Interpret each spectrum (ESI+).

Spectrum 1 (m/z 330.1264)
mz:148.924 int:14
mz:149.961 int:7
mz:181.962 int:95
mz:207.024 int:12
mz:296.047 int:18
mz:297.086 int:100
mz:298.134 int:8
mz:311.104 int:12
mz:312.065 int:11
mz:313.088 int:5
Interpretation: Ion formula C17H20N3O2S+; adduct and structure open. A better scan would help confirm this. Retention 3.2 min.

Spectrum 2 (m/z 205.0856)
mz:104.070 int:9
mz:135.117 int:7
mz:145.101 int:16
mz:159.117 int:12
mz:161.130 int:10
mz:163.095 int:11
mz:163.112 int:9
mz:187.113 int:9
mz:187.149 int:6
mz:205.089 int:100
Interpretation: Small ions: 145.101 C11H13+. Retention 3.3 min.

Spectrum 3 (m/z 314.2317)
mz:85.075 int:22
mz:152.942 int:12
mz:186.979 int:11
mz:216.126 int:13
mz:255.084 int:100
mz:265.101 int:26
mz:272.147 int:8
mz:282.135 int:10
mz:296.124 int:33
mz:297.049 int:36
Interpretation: Ion formula C17H32NO4+; adduct and structure open. A better scan would help confirm this. Much of the strong signal is not assigned to this ion. Retention 3.3 min.

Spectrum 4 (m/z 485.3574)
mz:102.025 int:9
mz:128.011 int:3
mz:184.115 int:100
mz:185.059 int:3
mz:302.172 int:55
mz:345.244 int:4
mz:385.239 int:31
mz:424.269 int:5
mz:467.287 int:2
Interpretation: Ion formula probably C26H49N2O6+. A better scan would help confirm this. Much of the strong signal is not assigned to this ion. Retention 3.4 min.

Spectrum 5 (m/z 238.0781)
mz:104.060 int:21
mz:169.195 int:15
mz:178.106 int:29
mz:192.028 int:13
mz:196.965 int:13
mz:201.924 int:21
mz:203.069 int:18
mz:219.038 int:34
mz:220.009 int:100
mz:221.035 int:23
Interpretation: Ion formula probably C11H10F2N3O+. A better scan would help confirm this. Much of the strong signal is not assigned to this ion. Retention 3.4 min.

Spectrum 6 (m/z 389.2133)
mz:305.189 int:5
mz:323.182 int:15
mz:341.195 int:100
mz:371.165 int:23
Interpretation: Ion formula C23H33O3S+; adduct and structure open. A better scan would help confirm this. Retention 3.5 min.

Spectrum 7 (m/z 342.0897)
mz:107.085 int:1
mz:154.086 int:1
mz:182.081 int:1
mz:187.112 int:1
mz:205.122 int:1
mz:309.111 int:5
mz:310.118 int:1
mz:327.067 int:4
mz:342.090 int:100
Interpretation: Tentative formulas, best first: C17H16N3O3S+ (score 0.84, explains 92%). If right, neutral C17H15N3O3S, [M+H]+. Under C17H16N3O3S+: fragments: 310.118 C17H16N3O3+, 182.081 C9H12NO3+, 107.085 C8H11+. Retention 3.5 min.

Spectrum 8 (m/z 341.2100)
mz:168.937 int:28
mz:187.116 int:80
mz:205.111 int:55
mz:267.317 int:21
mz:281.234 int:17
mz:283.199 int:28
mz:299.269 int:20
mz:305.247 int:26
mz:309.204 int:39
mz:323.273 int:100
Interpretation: Not annotated. Retention 3.7 min.

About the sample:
Species: Homo sapiens
Instrument: LTQ Velos ETD
Material: cerebrospinal fluid
Clinical group: undiagnosed disease patient or family member
Method: lipidomics LC-MS/MS positive mode
Data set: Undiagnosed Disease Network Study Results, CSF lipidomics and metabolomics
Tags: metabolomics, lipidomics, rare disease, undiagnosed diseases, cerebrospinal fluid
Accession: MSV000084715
